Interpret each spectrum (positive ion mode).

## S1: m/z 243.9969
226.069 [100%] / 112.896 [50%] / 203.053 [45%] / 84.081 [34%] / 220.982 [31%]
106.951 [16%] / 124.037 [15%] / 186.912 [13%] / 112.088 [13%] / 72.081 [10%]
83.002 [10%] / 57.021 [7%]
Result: Formula: undetermined. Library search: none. Observed at 0.3 min.

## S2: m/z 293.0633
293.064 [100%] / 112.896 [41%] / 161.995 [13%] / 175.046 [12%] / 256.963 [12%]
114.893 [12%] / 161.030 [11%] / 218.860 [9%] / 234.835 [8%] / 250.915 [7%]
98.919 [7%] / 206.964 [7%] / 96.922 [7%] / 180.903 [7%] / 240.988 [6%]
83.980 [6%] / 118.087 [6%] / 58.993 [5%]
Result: Reads as inorganic or metal-containing ion. Confidence 0.65. Observed at 0.3 min.

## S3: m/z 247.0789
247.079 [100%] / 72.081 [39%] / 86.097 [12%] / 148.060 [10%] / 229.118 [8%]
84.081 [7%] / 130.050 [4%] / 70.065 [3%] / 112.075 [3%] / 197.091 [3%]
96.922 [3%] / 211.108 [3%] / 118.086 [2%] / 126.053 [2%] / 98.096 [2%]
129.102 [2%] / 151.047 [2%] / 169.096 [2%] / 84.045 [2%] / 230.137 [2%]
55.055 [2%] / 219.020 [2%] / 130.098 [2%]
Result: By mass alone: 130.050 C5H8NO3+, 84.081 C5H10N+, 72.081 C4H10N+. Often a marker: 84.081 (lysine or pipecolate immonium); isomers are possible. Formula: undetermined. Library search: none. Observed at 0.3 min.

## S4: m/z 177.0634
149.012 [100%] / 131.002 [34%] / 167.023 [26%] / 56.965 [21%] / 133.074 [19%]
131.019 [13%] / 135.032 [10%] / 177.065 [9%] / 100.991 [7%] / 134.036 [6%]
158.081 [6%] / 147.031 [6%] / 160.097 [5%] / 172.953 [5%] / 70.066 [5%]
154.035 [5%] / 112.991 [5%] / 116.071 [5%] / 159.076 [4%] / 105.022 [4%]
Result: Precursor loses CO2 to 133.074. Composition C7H10N2NaO2+; not identified further. Another ion of the same compound would help confirm this. Some main peaks are unassigned, so the spectrum may be mixed. Observed at 0.3 min.

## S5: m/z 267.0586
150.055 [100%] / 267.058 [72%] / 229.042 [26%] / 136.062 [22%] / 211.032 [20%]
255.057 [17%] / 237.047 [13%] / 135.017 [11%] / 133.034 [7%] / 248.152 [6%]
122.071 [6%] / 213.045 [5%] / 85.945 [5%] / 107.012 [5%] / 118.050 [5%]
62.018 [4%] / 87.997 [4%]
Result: Precursor loses C5H8O4 to 135.017. Best ion formula, uncertain: C9H12N2NaO6+. Another ion of the same compound would help confirm this. Confidence 0.67. Observed at 0.3 min.

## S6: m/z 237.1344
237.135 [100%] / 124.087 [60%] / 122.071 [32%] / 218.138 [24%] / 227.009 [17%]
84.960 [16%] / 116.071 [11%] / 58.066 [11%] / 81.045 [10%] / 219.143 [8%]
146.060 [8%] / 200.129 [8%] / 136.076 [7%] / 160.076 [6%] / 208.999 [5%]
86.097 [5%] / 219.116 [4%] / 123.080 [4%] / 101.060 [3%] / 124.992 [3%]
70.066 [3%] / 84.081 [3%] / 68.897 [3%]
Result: By mass alone: 124.087 C6H10N3+, 122.071 C6H8N3+, 116.071 C5H10NO2+. Formula: undetermined. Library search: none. Observed at 0.4 min.

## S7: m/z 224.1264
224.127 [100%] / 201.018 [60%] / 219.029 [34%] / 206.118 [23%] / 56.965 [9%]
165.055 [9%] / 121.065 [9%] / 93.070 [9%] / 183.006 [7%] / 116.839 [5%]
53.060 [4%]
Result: Best ion formula, uncertain: C10H19NNaO3+. Another ion of the same compound would help confirm this. Observed at 0.5 min.

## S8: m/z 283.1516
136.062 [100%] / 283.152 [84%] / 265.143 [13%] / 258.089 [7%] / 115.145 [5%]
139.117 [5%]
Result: Best ion formula, uncertain: C11H19N6O3+. Another ion of the same compound would help confirm this. Confidence 0.72. Observed at 0.5 min.

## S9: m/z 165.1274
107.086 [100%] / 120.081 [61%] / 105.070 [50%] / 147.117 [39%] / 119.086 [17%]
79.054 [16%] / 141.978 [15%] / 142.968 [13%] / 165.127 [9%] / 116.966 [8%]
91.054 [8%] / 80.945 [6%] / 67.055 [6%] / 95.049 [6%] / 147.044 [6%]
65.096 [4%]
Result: Precursor loses H2O to 147.117, C2H6O to 119.086. By mass alone: 120.081 C8H10N+, 107.086 C8H11+, 105.070 C8H9+. Often a marker: 120.081 (phenylalanine immonium); isomers are possible. Formula: undetermined. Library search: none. Observed at 0.7 min.

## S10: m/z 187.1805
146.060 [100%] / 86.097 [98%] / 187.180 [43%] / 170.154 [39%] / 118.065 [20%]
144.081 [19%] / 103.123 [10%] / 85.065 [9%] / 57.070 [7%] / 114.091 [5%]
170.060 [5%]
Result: Precursor loses NH3 to 170.154. Peaks explained: 170.154 C10H20NO+, 103.123 C5H15N2+, 86.097 C5H12N+. Ion C10H23N2O+, likely [M+H]+ of C10H22N2O; structure open. Observed at 0.9 min.

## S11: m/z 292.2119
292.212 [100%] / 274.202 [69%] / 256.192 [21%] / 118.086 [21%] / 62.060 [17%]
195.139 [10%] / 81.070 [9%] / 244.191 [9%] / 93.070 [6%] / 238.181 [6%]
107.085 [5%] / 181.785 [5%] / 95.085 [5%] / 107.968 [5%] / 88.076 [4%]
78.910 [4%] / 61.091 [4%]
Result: Precursor loses H2O to 274.202, 2 H2O to 256.192. By mass alone: 118.086 C5H12NO2+, 81.070 C6H9+, 62.060 C2H8NO+. Formula: undetermined. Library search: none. Observed at 2.3 min.

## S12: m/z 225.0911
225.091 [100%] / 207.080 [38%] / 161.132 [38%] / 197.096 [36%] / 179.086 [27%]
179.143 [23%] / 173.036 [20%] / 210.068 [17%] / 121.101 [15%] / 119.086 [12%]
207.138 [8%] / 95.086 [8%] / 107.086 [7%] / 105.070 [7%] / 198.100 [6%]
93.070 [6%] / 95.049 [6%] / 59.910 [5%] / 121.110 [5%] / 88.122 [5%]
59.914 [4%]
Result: Precursor loses H2O to 207.080, CO to 197.096, CH2O2 to 179.086. Composition C15H13O2+; not identified further. A better scan would help confirm this. Observed at 3.0 min.

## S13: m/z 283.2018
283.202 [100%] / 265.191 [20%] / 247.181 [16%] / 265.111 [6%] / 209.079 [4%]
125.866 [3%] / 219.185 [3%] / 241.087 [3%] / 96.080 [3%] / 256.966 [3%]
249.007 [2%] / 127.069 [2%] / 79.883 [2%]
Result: Precursor loses H2O to 265.191, 2 H2O to 247.181, CH2O2 + H2O to 219.185. Best ion formula, uncertain: C15H27N2O3+. A better scan would help confirm this. Confidence 0.72. Observed at 3.0 min.

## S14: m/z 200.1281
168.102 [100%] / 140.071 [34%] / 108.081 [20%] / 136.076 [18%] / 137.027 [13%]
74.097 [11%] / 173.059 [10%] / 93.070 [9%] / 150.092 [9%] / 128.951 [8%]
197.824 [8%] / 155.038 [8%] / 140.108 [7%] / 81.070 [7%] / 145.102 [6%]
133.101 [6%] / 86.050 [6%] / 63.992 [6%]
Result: Precursor loses CH4O to 168.102. Main product ions: 168.102 C9H14NO2+, 140.071 C7H10NO2+. Ion C10H18NO3+, likely [M+H]+ of C10H17NO3; structure open. Confidence 0.89. Observed at 3.0 min.

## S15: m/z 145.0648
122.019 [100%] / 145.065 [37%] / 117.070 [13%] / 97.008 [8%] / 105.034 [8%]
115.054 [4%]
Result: Precursor loses CO to 117.070. Composition C10H9O+; not identified further. Possibly formed in the source. Some main peaks are unassigned, so the spectrum may be mixed. Observed at 3.2 min.

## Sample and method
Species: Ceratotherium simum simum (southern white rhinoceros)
Instrument: Q Exactive
Preparation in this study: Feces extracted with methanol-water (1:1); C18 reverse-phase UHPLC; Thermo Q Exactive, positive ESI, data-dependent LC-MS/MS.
Sex: female
Extract: methanol-water (1:1)
Material: feces
Method: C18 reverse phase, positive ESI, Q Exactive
Health: healthy
Project: SD Zoo - Rhino fecal samples 2019
Tags: Rhino, fecal
